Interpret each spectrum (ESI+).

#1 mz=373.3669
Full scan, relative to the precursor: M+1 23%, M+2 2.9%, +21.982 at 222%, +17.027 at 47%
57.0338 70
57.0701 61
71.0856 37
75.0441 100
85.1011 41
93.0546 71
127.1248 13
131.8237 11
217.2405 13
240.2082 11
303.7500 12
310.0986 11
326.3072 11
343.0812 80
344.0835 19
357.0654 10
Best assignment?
Low-mass fragments fit 93.0546 C3H9O3+, 85.1011 C6H13+, 75.0441 C3H7O2+, 71.0856 C5H11+, 57.0701 C4H9+, 57.0338 C3H5O+. Observed at 10.7 min. Collision energy 40.

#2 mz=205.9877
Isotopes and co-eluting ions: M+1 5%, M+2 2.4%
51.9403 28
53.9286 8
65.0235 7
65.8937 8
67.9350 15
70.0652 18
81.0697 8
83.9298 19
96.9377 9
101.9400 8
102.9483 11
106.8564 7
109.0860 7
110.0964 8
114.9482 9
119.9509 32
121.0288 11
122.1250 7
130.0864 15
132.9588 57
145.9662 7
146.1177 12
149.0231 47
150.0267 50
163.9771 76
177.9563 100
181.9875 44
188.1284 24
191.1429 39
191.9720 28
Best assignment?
Reads as inorganic or metal-containing ion. Estimated probability 0.80. Observed at 10.6 min. Collision energy 40.

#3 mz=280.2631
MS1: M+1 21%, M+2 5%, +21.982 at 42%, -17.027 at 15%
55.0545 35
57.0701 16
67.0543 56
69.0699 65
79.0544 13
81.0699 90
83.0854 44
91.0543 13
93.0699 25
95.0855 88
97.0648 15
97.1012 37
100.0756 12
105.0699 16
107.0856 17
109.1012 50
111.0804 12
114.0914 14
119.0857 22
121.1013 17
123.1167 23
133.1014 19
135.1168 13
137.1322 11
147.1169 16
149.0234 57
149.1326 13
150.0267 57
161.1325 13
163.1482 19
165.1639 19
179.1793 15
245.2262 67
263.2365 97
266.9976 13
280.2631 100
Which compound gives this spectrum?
A weak lead: FA 18:2 amide, C18H33NO, [M+H]+. Estimated probability 0.65. Observed at 10.6 min. Collision energy 40.
Annotated peaks: 280.2631: precursor; 263.2365: C18H31O+; 245.2262: C18H29+; 179.1793: C13H23+; 165.1639: C12H21+; 163.1482: C12H19+; 149.1326: C11H17+; 147.1169: C11H15+; 137.1322: C10H17+; 135.1168: C10H15+; 133.1014: C10H13+; 123.1167: C9H15+; 121.1013: C9H13+; 119.0857: C9H11+; 114.0914: C6H12NO+; 111.0804: C7H11O+; 109.1012: C8H13+; 107.0856: C8H11+; 105.0699: C8H9+; 100.0756: C5H10NO+; 97.1012: C7H13+; 97.0648: C6H9O+; 95.0855: C7H11+; 93.0699: C7H9+; 91.0543: C7H7+; 83.0854: C6H11+; 81.0699: C6H9+; 79.0544: C6H7+; 69.0699: C5H9+; 67.0543: C5H7+; 57.0701: C4H9+; 55.0545: C4H7+

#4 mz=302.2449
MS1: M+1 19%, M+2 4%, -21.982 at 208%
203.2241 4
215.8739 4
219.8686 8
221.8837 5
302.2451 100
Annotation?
Ion formula C18H33NNaO+; adduct and structure open. Another ion of the same compound would help confirm this. Observed at 10.7 min. Collision energy 40.

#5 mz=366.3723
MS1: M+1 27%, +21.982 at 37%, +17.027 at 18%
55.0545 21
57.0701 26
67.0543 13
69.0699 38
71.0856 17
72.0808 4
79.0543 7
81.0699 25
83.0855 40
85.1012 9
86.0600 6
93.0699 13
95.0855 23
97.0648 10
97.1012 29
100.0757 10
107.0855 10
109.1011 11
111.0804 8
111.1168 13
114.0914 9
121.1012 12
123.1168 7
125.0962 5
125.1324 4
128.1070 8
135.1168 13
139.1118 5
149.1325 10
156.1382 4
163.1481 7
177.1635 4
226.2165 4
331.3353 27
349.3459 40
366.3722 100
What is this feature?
C24H48NO+; most likely C24H47NO as [M+H]+. No structure assigned. Estimated probability 0.95. Observed at 10.7 min. Collision energy 40.
Annotated peaks: 366.3722: precursor; 349.3459: C24H45O+; 331.3353: C24H43+; 226.2165: C14H28NO+; 177.1635: C13H21+; 163.1481: C12H19+; 156.1382: C9H18NO+; 149.1325: C11H17+; 139.1118: C9H15O+; 135.1168: C10H15+; 128.1070: C7H14NO+; 125.1324: C9H17+; 125.0962: C8H13O+; 123.1168: C9H15+; 121.1012: C9H13+; 114.0914: C6H12NO+; 111.1168: C8H15+; 111.0804: C7H11O+; 109.1011: C8H13+; 107.0855: C8H11+; 100.0757: C5H10NO+; 97.1012: C7H13+; 97.0648: C6H9O+; 95.0855: C7H11+; 93.0699: C7H9+; 86.0600: C4H8NO+; 85.1012: C6H13+; 83.0855: C6H11+; 81.0699: C6H9+; 79.0543: C6H7+; 72.0808: C4H10N+; 71.0856: C5H11+; 69.0699: C5H9+; 67.0543: C5H7+; 57.0701: C4H9+; 55.0545: C4H7+

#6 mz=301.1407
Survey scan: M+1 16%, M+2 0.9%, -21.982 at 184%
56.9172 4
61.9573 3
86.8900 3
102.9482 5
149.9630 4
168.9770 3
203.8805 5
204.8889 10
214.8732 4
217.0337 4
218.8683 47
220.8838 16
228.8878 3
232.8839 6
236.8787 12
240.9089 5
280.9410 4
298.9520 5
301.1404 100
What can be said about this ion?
Ion formula C16H22NaO4+; adduct and structure open. Another ion of the same compound would help confirm this. Observed at 10.9 min. Collision energy 40.

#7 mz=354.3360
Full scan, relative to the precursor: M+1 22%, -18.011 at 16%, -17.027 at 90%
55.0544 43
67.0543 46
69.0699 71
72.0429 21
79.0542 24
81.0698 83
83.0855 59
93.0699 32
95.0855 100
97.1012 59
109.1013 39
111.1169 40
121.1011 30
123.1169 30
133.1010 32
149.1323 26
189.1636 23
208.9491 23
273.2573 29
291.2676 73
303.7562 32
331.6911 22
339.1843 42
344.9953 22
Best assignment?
Best ion formula, uncertain: C22H44NO2+. Estimated probability 0.76. Observed at 10.6 min. Collision energy 40.
Annotated peaks: 291.2676: C20H35O+; 273.2573: C20H33+; 189.1636: C14H21+; 149.1323: C11H17+; 133.1010: C10H13+; 123.1169: C9H15+; 121.1011: C9H13+; 111.1169: C8H15+; 109.1013: C8H13+; 97.1012: C7H13+; 95.0855: C7H11+; 93.0699: C7H9+; 83.0855: C6H11+; 81.0698: C6H9+; 79.0542: C6H7+; 69.0699: C5H9+; 67.0543: C5H7+; 55.0544: C4H7+

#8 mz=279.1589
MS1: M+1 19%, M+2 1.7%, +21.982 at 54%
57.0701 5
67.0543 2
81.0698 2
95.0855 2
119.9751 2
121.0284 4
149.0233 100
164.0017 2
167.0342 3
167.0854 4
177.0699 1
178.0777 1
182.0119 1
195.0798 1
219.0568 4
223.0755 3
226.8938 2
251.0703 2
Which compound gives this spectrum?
Likely Dibutyl phthalate, CCCCOC(=O)c1ccccc1C(=O)OCCCC or a close isomer (C16H22O4, [M+H]+). Estimated probability 0.80. Observed at 10.9 min. Collision energy 40.
Structure candidates for C16H22O4 [M+H]+, most likely first: 80% Dibutyl phthalate, CCCCOC(=O)c1ccccc1C(=O)OCCCC; 6% Diisobutyl phthalate, CC(C)COC(=O)c1ccccc1C(=O)OCC(C)C; 14% other
Annotated peaks: 167.0854: C13H11+; 149.0233: C8H5O3+; 121.0284: C7H5O2+; 57.0701: C4H9+

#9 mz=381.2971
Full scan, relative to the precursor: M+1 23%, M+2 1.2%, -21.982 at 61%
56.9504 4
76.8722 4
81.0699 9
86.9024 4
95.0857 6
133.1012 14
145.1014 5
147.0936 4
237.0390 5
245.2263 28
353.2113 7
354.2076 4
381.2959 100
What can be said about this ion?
Low-mass fragments fit 145.1014 C11H13+, 133.1012 C10H13+, 95.0857 C7H11+, 81.0699 C6H9+. Candidate ion formulas, none certain: C21H42NaO4+, score 0.31. Observed at 10.8 min. Collision energy 40.

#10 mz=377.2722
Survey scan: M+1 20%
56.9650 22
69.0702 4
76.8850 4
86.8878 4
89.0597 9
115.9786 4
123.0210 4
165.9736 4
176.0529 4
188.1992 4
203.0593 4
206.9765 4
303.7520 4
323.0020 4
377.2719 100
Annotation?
Low-mass fragments fit 89.0597 C4H9O2+, 69.0702 C5H9+. Often a marker: 89.0597 (polyethylene glycol unit); isomers are possible. Observed at 10.7 min. Collision energy 40.

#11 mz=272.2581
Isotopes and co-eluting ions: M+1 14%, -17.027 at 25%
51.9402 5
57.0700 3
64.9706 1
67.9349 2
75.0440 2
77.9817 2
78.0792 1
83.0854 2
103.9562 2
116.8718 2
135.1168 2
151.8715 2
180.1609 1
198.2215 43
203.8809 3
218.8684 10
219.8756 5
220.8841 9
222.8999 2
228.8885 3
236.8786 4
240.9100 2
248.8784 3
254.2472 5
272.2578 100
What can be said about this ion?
C16H34NO2+; most likely C16H33NO2 as [M+H]+. No structure assigned. Estimated probability 0.86. Observed at 10.6 min. Collision energy 40.
Structure candidates for C16H33NO2 [M+H]+, most likely first: 10% 3-(dodecylamino)-2-methylpropanoic acid, CCCCCCCCCCCCNCC(C)C(=O)O; 90% other
Annotated peaks: 272.2578: precursor; 254.2472: C16H32NO+; 198.2215: C13H28N+; 135.1168: C10H15+; 75.0440: C3H7O2+; 57.0700: C4H9+

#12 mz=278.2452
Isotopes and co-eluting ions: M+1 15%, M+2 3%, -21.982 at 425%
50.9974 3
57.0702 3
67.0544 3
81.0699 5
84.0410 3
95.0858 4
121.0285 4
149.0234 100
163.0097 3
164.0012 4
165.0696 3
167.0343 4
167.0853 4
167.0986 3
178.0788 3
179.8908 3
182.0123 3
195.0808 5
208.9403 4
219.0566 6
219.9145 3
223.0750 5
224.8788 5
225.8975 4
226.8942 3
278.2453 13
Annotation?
Ion formula C16H33NNaO+; adduct and structure open. Another ion of the same compound would help confirm this. Observed at 10.8 min. Collision energy 40.

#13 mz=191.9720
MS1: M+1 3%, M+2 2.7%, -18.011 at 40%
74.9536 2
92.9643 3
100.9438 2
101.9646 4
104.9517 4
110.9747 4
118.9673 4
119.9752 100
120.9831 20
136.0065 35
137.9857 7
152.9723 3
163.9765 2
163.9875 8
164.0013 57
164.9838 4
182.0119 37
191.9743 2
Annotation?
Reads as metal adduct ion. Estimated probability 0.52. Observed at 10.6 min. Collision energy 40.

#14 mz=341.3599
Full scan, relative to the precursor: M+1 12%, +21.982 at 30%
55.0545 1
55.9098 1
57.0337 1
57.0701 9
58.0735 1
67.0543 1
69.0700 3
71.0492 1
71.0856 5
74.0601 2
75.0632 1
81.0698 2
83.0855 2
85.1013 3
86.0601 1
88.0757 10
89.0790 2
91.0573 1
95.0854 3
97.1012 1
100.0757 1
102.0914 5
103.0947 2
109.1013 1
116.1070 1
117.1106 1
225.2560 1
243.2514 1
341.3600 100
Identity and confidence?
Low-mass fragments fit 116.1070 C6H14NO+, 109.1013 C8H13+, 102.0914 C5H12NO+, 100.0757 C5H10NO+, 97.1012 C7H13+, 95.0854 C7H11+, 88.0757 C4H10NO+, 86.0601 C4H8NO+, 85.1013 C6H13+, 83.0855 C6H11+, 81.0698 C6H9+, 74.0601 C3H8NO+, 71.0856 C5H11+, 71.0492 C4H7O+, 69.0700 C5H9+, 67.0543 C5H7+, 57.0701 C4H9+, 57.0337 C3H5O+, 55.0545 C4H7+. Observed at 10.7 min. Collision energy 40.

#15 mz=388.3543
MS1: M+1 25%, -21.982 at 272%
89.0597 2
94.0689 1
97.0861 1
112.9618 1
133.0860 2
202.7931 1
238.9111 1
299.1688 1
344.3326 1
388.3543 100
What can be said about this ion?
Ion formula C24H47NNaO+; adduct and structure open. Another ion of the same compound would help confirm this. Observed at 10.7 min. Collision energy 40.

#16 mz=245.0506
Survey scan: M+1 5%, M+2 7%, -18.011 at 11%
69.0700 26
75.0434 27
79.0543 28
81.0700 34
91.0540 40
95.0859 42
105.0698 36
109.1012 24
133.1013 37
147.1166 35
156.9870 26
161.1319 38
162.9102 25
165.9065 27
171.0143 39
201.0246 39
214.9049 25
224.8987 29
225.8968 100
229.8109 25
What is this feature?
Unknown. Observed at 10.8 min. Collision energy 40.

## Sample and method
Species: Homo sapiens
Instrument: Thermo Q Exactive HF-X Orbitrap
Method: reversed phase C18, positive mode
Treatment: beta-glucan
Material: monocytes (cultured cells)
This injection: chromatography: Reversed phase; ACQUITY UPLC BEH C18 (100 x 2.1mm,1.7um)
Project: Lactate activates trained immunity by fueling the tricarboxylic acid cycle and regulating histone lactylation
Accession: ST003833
